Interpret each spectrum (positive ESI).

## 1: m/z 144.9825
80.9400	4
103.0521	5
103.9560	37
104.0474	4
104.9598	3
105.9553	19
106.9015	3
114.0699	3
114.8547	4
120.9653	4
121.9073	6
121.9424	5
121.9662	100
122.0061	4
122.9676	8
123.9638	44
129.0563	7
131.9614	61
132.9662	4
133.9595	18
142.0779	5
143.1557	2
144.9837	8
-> Likely inorganic or metal-containing ion. Retention time: 14.0 min.

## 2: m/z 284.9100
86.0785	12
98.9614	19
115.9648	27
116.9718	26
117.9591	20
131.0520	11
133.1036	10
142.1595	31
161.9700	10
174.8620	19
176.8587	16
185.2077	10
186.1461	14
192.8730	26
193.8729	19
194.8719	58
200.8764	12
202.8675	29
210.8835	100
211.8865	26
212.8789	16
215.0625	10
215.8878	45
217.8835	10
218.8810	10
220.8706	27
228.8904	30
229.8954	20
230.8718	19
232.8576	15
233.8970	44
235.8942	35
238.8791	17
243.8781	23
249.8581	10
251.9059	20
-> Likely inorganic or metal-containing ion. A better scan would help confirm this. Retention time: 13.0 min.

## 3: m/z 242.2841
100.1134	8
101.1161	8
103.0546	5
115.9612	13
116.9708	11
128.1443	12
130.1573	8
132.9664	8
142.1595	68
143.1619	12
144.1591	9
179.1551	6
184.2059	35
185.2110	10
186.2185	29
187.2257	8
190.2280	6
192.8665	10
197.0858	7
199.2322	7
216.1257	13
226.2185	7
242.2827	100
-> Ion formula C16H36N+; adduct and structure open. A better scan would help confirm this. Retention time: 13.6 min.

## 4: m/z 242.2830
75.9385	4
100.1130	58	C6H14N+
101.1096	7
105.0696	5
115.9650	5
116.0463	5
118.0659	4
128.1434	12	C8H18N+
130.1577	20	C8H20N+
131.0883	4
132.0117	4
133.9649	5
137.0938	4
142.1579	93	C9H20N+
143.0864	5
143.1627	4
151.1830	5
159.1010	5
160.0905	5
161.0932	4
162.9759	4
169.0875	4
184.0784	4
184.2075	16	C12H26N+
185.1236	4
185.2102	5
186.1936	4
186.2206	54	C12H28N+
187.2255	5
198.2165	4
199.2229	5
202.1320	4
214.1566	4
222.8990	5
226.2086	4
242.2823	100	precursor
-> [M]+ of C16H36N, probably Tetrabutylammonium, CCCC[N+](CCCC)(CCCC)CCCC. Class: Organonitrogen compounds. Retention time: 14.0 min.
Possible structures for C16H36N [M]+ (probability): Tetrabutylammonium, CCCC[N+](CCCC)(CCCC)CCCC, p=78%; not listed, p=22%

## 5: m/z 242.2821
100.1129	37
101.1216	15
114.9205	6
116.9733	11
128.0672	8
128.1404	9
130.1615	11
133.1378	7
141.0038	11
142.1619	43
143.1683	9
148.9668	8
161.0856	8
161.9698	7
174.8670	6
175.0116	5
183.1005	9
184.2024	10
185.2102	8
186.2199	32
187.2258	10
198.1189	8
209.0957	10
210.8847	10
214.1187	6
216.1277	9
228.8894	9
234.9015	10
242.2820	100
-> Ion formula C16H36N+; adduct and structure open. A better scan would help confirm this. Retention time: 12.0 min.

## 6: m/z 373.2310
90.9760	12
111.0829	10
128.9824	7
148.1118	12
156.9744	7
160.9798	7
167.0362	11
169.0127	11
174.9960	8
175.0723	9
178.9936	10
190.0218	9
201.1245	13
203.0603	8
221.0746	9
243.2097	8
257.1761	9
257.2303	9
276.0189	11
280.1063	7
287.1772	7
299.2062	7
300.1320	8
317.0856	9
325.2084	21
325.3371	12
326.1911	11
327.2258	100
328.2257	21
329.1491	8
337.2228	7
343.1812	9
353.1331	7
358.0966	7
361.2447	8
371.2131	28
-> Neutral losses: CH2O2 to 327.2258. No formula scored well. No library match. Retention time: 11.8 min.

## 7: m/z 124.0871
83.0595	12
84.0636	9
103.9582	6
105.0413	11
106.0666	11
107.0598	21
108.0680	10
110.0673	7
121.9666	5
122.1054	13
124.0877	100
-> Ion formula C6H10N3+; adduct and structure open. Retention time: 14.0 min.

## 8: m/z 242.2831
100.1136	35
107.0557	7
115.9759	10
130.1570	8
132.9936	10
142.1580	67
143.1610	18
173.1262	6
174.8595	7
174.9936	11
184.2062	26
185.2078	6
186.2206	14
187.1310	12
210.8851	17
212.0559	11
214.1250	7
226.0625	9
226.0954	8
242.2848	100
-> Ion formula C16H36N+; adduct and structure open. A better scan would help confirm this. Retention time: 11.3 min.

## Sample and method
Instrument: maXis
Sample metadata: method: C18 reverse phase, positive ESI LC-MS/MS; run type: blank
Repository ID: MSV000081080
